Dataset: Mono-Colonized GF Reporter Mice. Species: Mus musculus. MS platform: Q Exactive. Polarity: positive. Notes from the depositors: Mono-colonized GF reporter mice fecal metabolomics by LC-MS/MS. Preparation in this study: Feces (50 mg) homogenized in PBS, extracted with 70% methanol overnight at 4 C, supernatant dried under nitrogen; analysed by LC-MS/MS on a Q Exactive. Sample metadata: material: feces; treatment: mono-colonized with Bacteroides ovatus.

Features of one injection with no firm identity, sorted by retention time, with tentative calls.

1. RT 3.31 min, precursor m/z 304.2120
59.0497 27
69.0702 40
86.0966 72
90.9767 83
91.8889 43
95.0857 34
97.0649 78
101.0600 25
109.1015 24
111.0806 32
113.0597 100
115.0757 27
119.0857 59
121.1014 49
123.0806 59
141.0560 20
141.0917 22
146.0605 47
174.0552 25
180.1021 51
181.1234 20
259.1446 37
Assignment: Tentative composition C15H30NO5+. Confidence 0.60.
Peak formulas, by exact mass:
- m/z 59.0497 C3H7O+
- m/z 69.0702 C5H9+
- m/z 86.0966 C5H12N+
- m/z 95.0857 C7H11+
- m/z 97.0649 C6H9O+
- m/z 101.0600 C5H9O2+
- m/z 109.1015 C8H13+ (loss of C7H17NO5)
- m/z 111.0806 C7H11O+ (loss of C8H19NO4)
- m/z 113.0597 C6H9O2+ (loss of C9H21NO3)
- m/z 115.0757 C6H11O2+ (loss of C9H19NO3)
- m/z 119.0857 C9H11+ (loss of C6H19NO5)
- m/z 121.1014 C9H13+ (loss of C6H17NO5)
- m/z 123.0806 C8H11O+ (loss of C7H19NO4)
- m/z 141.0917 C8H13O2+ (loss of C7H17NO3)
- m/z 146.0605 C9H8NO+ (loss of C6H22O4)

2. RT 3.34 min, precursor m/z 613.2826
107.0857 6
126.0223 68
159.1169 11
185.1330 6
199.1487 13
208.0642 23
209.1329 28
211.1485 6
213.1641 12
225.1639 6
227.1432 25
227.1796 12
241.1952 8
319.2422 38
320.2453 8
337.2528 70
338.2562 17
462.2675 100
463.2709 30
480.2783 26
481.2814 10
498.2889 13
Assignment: Tentatively 3-Sulfocholyltaurine, CC(CCC(=O)NCCS(=O)(=O)O)C1CCC2C3C(O)CC4CC(OS(=O)(=O)O)CCC4(C)C3CC(O)C12C or a related isomer (C26H45NO10S2, [M+NH4]+). Confidence 0.52.
Ranked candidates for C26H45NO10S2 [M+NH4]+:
- 3-Sulfocholyltaurine, CC(CCC(=O)NCCS(=O)(=O)O)C1CCC2C3C(O)CC4CC(OS(=O)(=O)O)CCC4(C)C3CC(O)C12C (0.36)
- CC(CCC(=O)NCCS(=O)(=O)O)C1CCC2C3C(OS(=O)(=O)O)CC4CC(O)CCC4(C)C3CC(O)C12C (0.10)
- none of these (0.54)
Peak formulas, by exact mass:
- m/z 107.0857 C8H11+
- m/z 126.0223 C2H8NO3S+
- m/z 159.1169 C12H15+
- m/z 185.1330 C14H17+
- m/z 199.1487 C15H19+
- m/z 208.0642 C7H14NO4S+
- m/z 211.1485 C16H19+
- m/z 213.1641 C16H21+
- m/z 225.1639 C17H21+
- m/z 227.1432 C16H19O+
- m/z 227.1796 C17H23+
- m/z 241.1952 C18H25+

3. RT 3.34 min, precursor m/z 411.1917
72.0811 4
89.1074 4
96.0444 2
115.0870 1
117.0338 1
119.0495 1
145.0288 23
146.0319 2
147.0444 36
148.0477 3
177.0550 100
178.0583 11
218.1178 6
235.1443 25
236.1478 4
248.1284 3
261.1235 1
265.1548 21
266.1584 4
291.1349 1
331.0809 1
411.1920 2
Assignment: Likely COc1cc(C=CC(=O)NCCCCNC(=O)C=Cc2ccc(O)cc2)ccc1O (C23H26N2O5, [M+H]+). Confidence 0.72.
Ranked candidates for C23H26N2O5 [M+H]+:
- COc1cc(C=CC(=O)NCCCCNC(=O)C=Cc2ccc(O)cc2)ccc1O (0.72)
- Coumaroyl feruloylputrescine, COc1cc(C=CC(=O)N(CCCCN)C(=O)C=Cc2ccc(O)cc2)ccc1O (0.04)
- none of these (0.24)
Peak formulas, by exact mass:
- m/z 89.1074 C4H13N2+
- m/z 145.0288 C9H5O2+
- m/z 147.0444 C9H7O2+ coumaroyl acylium
- m/z 177.0550 C10H9O3+ feruloyl acylium
- m/z 218.1178 C13H16NO2+ (loss of C10H11NO3)
- m/z 235.1443 C13H19N2O2+ (loss of C10H8O3)
- m/z 265.1548 C14H21N2O3+ (loss of C9H6O2)
- m/z 411.1920 C23H27N2O5+ (precursor)

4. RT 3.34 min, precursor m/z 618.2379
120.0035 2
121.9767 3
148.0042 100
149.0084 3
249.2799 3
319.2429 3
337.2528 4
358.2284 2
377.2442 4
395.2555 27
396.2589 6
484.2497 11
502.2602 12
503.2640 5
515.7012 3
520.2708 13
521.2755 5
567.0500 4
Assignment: Tentatively 3-Sulfocholyltaurine, CC(CCC(=O)NCCS(=O)(=O)O)C1CCC2C3C(O)CC4CC(OS(=O)(=O)O)CCC4(C)C3CC(O)C12C or a related isomer (C26H45NO10S2, [M+Na]+). Confidence 0.52.
Ranked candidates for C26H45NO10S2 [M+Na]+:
- 3-Sulfocholyltaurine, CC(CCC(=O)NCCS(=O)(=O)O)C1CCC2C3C(O)CC4CC(OS(=O)(=O)O)CCC4(C)C3CC(O)C12C (0.14)
- CC(CCC(=O)NCCS(=O)(=O)O)C1CCC2C3C(OS(=O)(=O)O)CC4CC(O)CCC4(C)C3CC(O)C12C (0.09)
- CC(CCC(=O)NCCS(=O)(=O)O)C1CCC2C3C(OS(=O)(=O)O)C(O)C4CC(O)CCC4(C)C3CCC12C (0.07)
- none of these (0.70)
Peak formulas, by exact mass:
- m/z 148.0042 C2H7NNaO3S+
- m/z 520.2708 C26H43NNaO6S+ (loss of H2O4S)

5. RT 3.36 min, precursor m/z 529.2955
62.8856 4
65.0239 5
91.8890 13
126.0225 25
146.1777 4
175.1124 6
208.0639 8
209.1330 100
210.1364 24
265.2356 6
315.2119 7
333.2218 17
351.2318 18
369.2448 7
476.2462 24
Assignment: Ion C26H45N2O7S+, likely [M+NH4]+ of C26H41NO7S; structure open. Class: Steroids and steroid derivatives. Confidence 0.71.
Ranked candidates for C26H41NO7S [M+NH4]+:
- CC(CCC(=O)NCCS(=O)(=O)O)C1CCC2C3C(=O)CC4CC(=O)CCC4(C)C3CC(O)C12C (in silico) (0.11)
- none of these (0.89)
Peak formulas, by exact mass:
- m/z 65.0239 CH5O3+
- m/z 126.0225 C2H8NO3S+
- m/z 175.1124 C12H15O+
- m/z 208.0639 C7H14NO4S+
- m/z 476.2462 C26H38NO5S+ (loss of 2 H2O + NH3)

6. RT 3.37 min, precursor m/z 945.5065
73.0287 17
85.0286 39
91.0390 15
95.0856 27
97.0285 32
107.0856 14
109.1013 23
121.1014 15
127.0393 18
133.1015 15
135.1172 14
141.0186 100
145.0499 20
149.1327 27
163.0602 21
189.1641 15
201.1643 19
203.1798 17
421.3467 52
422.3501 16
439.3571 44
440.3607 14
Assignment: Ion C47H77O19+, likely [M+H]+ of C47H76O19; structure open. Confidence 0.99.
Ranked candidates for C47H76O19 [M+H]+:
- Kudzusaponin SA2, CC1(C)CC2C3=CCC4C5(C)CCC(OC6OC(C(=O)O)C(O)C(O)C6OC6OC(CO)C(O)C(O)C6O)C(C)(CO)C5CCC4(C)C3(C)CCC2(C)C(OC2OCC(O)C(O)C2O)C1O (0.15)
- none of these (0.85)
Peak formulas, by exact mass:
- m/z 73.0287 C3H5O2+
- m/z 85.0286 C4H5O2+
- m/z 91.0390 C3H7O3+
- m/z 95.0856 C7H11+
- m/z 97.0285 C5H5O2+
- m/z 107.0856 C8H11+
- m/z 109.1013 C8H13+
- m/z 121.1014 C9H13+
- m/z 127.0393 C6H7O3+
- m/z 133.1015 C10H13+
- m/z 135.1172 C10H15+
- m/z 141.0186 C6H5O4+
- m/z 145.0499 C6H9O4+
- m/z 149.1327 C11H17+
- m/z 163.0602 C6H11O5+
- m/z 189.1641 C14H21+
- m/z 201.1643 C15H21+
- m/z 203.1798 C15H23+
- m/z 421.3467 C30H45O+
- m/z 439.3571 C30H47O2+

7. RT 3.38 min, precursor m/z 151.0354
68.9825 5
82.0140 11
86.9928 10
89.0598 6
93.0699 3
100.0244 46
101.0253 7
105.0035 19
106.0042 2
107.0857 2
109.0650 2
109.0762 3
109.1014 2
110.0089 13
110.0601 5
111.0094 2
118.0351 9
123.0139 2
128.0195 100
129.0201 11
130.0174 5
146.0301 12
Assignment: Probably not a sample metabolite as such: magnesium adduct ion, MgC5H7N2O2+. Confidence 0.79.

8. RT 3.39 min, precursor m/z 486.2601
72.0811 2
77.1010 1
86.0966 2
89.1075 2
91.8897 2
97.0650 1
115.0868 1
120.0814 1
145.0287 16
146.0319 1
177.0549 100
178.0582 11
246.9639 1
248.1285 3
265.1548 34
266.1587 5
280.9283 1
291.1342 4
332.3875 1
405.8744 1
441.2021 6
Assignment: Formula candidates: C26H36N3O6+ (score 0.21, explains 80%). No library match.

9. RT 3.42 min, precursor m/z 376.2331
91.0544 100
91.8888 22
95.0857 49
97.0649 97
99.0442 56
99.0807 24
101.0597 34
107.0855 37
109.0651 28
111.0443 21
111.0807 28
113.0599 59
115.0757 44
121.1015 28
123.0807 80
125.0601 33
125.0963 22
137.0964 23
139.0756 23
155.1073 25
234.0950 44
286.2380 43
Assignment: Tentative composition C18H34NO7+. Confidence 0.59.
Peak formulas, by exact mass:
- m/z 91.0544 C7H7+
- m/z 95.0857 C7H11+
- m/z 97.0649 C6H9O+
- m/z 99.0442 C5H7O2+
- m/z 99.0807 C6H11O+
- m/z 101.0597 C5H9O2+
- m/z 107.0855 C8H11+
- m/z 109.0651 C7H9O+
- m/z 111.0443 C6H7O2+
- m/z 111.0807 C7H11O+
- m/z 113.0599 C6H9O2+
- m/z 115.0757 C6H11O2+
- m/z 121.1015 C9H13+
- m/z 123.0807 C8H11O+
- m/z 125.0601 C7H9O2+
- m/z 125.0963 C8H13O+
- m/z 137.0964 C9H13O+
- m/z 139.0756 C8H11O2+
- m/z 155.1073 C9H15O2+
- m/z 286.2380 C16H32NO3+ (loss of C2H2O4)

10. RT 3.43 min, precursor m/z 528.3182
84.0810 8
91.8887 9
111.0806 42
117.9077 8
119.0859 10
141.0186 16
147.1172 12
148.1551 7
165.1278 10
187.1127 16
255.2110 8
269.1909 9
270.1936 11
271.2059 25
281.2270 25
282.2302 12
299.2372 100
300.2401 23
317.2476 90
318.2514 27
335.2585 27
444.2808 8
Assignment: Fragments with one fitting formula: 165.1278 C11H17O+, 148.1551 C5H18N5+, 147.1172 C11H15+, 119.0859 C9H11+, 111.0806 C7H11O+, 84.0810 C5H10N+. Formula candidates: C28H42N5O5+ (score 0.09, explains 94%). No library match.

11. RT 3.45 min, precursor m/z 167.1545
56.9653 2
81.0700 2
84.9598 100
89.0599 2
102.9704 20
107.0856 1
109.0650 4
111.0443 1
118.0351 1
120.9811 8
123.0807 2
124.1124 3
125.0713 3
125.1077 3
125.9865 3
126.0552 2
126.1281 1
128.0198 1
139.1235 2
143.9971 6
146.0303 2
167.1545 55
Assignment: Tentative composition C10H19N2+. This spectrum alone may not be enough to confirm it. Much of the strong signal is not assigned to this ion.

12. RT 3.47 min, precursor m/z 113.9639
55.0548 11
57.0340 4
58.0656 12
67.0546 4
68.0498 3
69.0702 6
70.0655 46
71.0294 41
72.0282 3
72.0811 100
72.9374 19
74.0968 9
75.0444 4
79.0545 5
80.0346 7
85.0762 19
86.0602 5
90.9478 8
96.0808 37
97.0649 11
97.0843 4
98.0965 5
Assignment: No confident formula. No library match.

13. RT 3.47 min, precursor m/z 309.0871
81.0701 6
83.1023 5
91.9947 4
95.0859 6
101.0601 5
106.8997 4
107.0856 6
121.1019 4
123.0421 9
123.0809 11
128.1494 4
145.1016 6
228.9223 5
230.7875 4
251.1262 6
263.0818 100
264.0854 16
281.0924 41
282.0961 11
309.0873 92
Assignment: Tentatively Flazin, O=C(O)c1cc2c([nH]c3ccccc32)c(-c2ccc(CO)o2)n1 (C17H12N2O4, [M+H]+). Confidence 0.51.
Ranked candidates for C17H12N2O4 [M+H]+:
- Flazin, O=C(O)c1cc2c([nH]c3ccccc32)c(-c2ccc(CO)o2)n1 (0.51)
- none of these (0.49)
Peak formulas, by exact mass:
- m/z 263.0818 C16H11N2O2+ (loss of CH2O2)
- m/z 281.0924 C16H13N2O3+ (loss of CO)
- m/z 309.0873 C17H13N2O4+ (precursor)

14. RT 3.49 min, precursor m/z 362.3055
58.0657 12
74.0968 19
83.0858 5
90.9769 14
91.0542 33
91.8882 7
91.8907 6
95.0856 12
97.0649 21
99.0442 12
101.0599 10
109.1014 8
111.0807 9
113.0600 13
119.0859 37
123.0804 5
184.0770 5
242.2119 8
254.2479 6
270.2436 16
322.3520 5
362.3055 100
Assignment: Ion C23H40NO2+, likely [M]+ of C23H40NO2; structure open. Confidence 0.87.
Ranked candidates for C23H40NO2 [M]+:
- C[N+](C)(CCCCCCCCCCCCCC(=O)O)Cc1ccccc1 (0.44)
- CC[N+](CC)(CCCCCCCCCCCC(=O)O)Cc1ccccc1 (in silico) (0.04)
- none of these (0.52)
Peak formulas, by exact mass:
- m/z 58.0657 C3H8N+
- m/z 74.0968 C4H12N+
- m/z 83.0858 C6H11+
- m/z 91.0542 C7H7+
- m/z 95.0856 C7H11+
- m/z 97.0649 C6H9O+
- m/z 99.0442 C5H7O2+
- m/z 101.0599 C5H9O2+
- m/z 109.1014 C8H13+
- m/z 111.0807 C7H11O+
- m/z 113.0600 C6H9O2+
- m/z 119.0859 C9H11+
- m/z 123.0804 C8H11O+
- m/z 242.2119 C14H28NO2+ (loss of C9H12)
- m/z 254.2479 C16H32NO+ (loss of C7H8O)
- m/z 270.2436 C16H32NO2+ (loss of C7H8)
- m/z 362.3055 C23H40NO2+ (precursor)

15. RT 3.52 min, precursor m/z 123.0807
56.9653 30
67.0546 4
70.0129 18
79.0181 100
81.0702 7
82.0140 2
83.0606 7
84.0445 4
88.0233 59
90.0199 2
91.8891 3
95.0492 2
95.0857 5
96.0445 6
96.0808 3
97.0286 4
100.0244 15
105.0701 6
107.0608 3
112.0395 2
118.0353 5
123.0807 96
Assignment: The ion is C8H11O+. Possibly formed in the source.
